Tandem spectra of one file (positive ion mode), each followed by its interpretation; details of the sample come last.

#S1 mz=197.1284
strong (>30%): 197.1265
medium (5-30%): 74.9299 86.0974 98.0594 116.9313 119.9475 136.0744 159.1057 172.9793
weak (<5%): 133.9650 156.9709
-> Ion C10H17N2O2+, likely [M+H]+ of C10H16N2O2; structure open. Eluted at 382 s.

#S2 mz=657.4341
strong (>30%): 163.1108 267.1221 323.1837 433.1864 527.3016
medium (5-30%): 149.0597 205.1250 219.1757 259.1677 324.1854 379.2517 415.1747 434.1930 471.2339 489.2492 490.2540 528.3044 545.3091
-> [M+H]+ of C39H60O8; best candidate, uncertain: CC(C)(C)c1cc(CCC(=O)OCC(CO)(CO)COC(=O)CCc2cc(C(C)(C)C)c(O)c(C(C)(C)C)c2)cc(C(C)(C)C)c1O. Likely class: Benzene and substituted derivatives. Eluted at 384 s.
Ranked candidates for C39H60O8 [M+H]+: CC(C)(C)c1cc(CCC(=O)OCC(CO)(CO)COC(=O)CCc2cc(C(C)(C)C)c(O)c(C(C)(C)C)c2)cc(C(C)(C)C)c1O, p=0.63; CC(C)(C)c1cc(CCC(=O)OCC(C)(COC(=O)CCc2cc(C(C)(C)C)c(O)c(C(C)(C)C)c2)C(O)O)cc(C(C)(C)C)c1O, p=0.07; something else, p=0.30

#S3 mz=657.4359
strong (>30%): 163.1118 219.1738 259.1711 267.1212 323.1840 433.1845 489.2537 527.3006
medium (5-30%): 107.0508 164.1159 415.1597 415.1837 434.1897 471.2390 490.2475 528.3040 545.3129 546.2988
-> [M+H]+ of C39H60O8; best candidate, uncertain: CC(C)(C)c1cc(CCC(=O)OCC(CO)(CO)COC(=O)CCc2cc(C(C)(C)C)c(O)c(C(C)(C)C)c2)cc(C(C)(C)C)c1O. Likely class: Benzene and substituted derivatives. Eluted at 385 s.
Ranked candidates for C39H60O8 [M+H]+: CC(C)(C)c1cc(CCC(=O)OCC(CO)(CO)COC(=O)CCc2cc(C(C)(C)C)c(O)c(C(C)(C)C)c2)cc(C(C)(C)C)c1O, p=0.55; CC(C)(C)c1cc(CCC(=O)OCC(C)(COC(=O)CCc2cc(C(C)(C)C)c(O)c(C(C)(C)C)c2)C(O)O)cc(C(C)(C)C)c1O, p=0.04; something else, p=0.41

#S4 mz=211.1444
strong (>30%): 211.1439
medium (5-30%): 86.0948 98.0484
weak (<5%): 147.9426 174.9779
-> Composition C11H19N2O2+; not identified further. A better scan would help confirm this. Eluted at 391 s.

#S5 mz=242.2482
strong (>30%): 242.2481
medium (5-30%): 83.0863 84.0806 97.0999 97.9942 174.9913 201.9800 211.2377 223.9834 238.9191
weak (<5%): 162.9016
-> Fragment formulas: 97.0999 C7H13+, 83.0863 C6H11+. Ion C15H32NO+, likely [M+H]+ of C15H31NO; structure open. Eluted at 397 s.

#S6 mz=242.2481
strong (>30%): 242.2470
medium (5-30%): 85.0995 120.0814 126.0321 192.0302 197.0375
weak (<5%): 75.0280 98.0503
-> Best ion formula, uncertain: C15H32NO+. A better scan would help confirm this. Eluted at 398 s.

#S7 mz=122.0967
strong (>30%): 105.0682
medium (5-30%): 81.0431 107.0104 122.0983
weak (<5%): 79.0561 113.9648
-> Composition C8H12N+; not identified further. A better scan would help confirm this. Eluted at 410 s.

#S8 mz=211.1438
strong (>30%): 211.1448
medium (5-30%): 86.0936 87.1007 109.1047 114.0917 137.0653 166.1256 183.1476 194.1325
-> Neutral losses: CO to 183.1476. Composition C11H19N2O2+; not identified further. Eluted at 422 s.

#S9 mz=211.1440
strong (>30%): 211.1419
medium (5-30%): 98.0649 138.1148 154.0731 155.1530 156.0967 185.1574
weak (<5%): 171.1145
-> Best ion formula, uncertain: C11H19N2O2+. Eluted at 424 s.

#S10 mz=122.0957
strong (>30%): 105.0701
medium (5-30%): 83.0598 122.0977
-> Neutral losses: NH3 to 105.0701. Composition C8H12N+; not identified further. Likely class: Benzene and substituted derivatives. A better scan would help confirm this. Eluted at 434 s.

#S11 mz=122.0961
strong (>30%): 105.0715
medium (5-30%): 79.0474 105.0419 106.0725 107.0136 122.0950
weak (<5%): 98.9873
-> Composition C8H12N+; not identified further. A better scan would help confirm this. Eluted at 440 s.

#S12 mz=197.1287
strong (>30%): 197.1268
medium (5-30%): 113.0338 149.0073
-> Best ion formula, uncertain: C10H17N2O2+. A better scan would help confirm this. Eluted at 446 s.

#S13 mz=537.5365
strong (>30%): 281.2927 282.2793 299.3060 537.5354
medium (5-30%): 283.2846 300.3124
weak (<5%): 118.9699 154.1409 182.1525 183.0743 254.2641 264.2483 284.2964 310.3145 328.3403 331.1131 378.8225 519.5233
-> Peaks explained: 299.3060 C18H39N2O+, 282.2793 C18H36NO+, 281.2927 C18H37N2+. Tentatively N-[2-(hexadecanoylamino)ethyl]hexadecanamide, CCCCCCCCCCCCCCCC(=O)NCCNC(=O)CCCCCCCCCCCCCCC or a related isomer (C34H68N2O2, [M+H]+). Likely class: Fatty Acyls. Eluted at 449 s.
Ranked candidates for C34H68N2O2 [M+H]+: N-[2-(hexadecanoylamino)ethyl]hexadecanamide, CCCCCCCCCCCCCCCC(=O)NCCNC(=O)CCCCCCCCCCCCCCC, p=0.66; something else, p=0.34

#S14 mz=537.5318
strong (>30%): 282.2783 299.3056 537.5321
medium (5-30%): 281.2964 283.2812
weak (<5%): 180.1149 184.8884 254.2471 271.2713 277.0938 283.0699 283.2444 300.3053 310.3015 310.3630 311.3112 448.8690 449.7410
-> Tentatively N-[2-(hexadecanoylamino)ethyl]hexadecanamide, CCCCCCCCCCCCCCCC(=O)NCCNC(=O)CCCCCCCCCCCCCCC or a related isomer (C34H68N2O2, [M+H]+). Likely class: Fatty Acyls. A better scan would help confirm this. Eluted at 449 s.
Ranked candidates for C34H68N2O2 [M+H]+: N-[2-(hexadecanoylamino)ethyl]hexadecanamide, CCCCCCCCCCCCCCCC(=O)NCCNC(=O)CCCCCCCCCCCCCCC, p=0.63; something else, p=0.37

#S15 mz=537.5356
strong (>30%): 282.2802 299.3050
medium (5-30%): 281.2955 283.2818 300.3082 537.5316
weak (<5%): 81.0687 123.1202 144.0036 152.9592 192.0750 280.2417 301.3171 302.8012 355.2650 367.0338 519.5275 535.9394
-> Tentatively N-[2-(hexadecanoylamino)ethyl]hexadecanamide, CCCCCCCCCCCCCCCC(=O)NCCNC(=O)CCCCCCCCCCCCCCC or a related isomer (C34H68N2O2, [M+H]+). Likely class: Fatty Acyls. Eluted at 450 s.
Ranked candidates for C34H68N2O2 [M+H]+: N-[2-(hexadecanoylamino)ethyl]hexadecanamide, CCCCCCCCCCCCCCCC(=O)NCCNC(=O)CCCCCCCCCCCCCCC, p=0.68; something else, p=0.32

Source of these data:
Study organism: Homo sapiens
Acquired on: maXis
Setting: anaerobic
Material: culture supernatant
Extract: SPE, 100% methanol elution
Strain: Propionibacterium acnes HL013PA2
Medium: reinforced clostridial medium
Method: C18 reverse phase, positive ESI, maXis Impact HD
Study: HMP cultures full set
